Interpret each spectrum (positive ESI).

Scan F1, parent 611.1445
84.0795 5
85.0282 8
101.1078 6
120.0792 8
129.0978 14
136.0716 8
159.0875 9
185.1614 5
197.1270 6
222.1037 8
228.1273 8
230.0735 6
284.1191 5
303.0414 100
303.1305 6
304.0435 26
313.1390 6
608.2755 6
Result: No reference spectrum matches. No confident formula. Fragments with one fitting formula: 101.1078 C5H13N2+, 85.0282 C4H5O2+. Retention time: 5.0 min.

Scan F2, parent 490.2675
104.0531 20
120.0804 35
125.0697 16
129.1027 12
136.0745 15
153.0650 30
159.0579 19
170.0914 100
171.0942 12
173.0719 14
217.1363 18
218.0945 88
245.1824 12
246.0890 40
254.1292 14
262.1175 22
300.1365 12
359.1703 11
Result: Tentative composition C24H36N5O6+. This spectrum alone may not be enough to confirm it. Retention time: 5.1 min.
Annotated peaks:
- 359.1703 C18H23N4O4+ (C6H13NO2 lost)
- 300.1365 C21H18NO+ (C3H18N4O5 lost)
- 262.1175 C13H16N3O3+
- 254.1292 C15H16N3O+
- 218.0945 C13H14O3+•
- 173.0719 C10H9N2O+
- 170.0914 C7H12N3O2+
- 153.0650 C7H9N2O2+

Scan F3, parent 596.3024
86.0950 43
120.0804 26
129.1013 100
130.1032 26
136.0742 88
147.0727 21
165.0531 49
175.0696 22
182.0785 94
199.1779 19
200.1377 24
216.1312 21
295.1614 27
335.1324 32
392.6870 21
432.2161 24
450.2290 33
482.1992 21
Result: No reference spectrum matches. No confident formula. Retention time: 5.4 min.

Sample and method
Source: Solanum tuberosum
Mass spectrometer: maXis Impact
Sample metadata: treatment: Baked; flesh color: White; strain: Russet Burbank; method: C18 reversed-phase, positive polarity, maXis Impact; material: potato tuber
Study: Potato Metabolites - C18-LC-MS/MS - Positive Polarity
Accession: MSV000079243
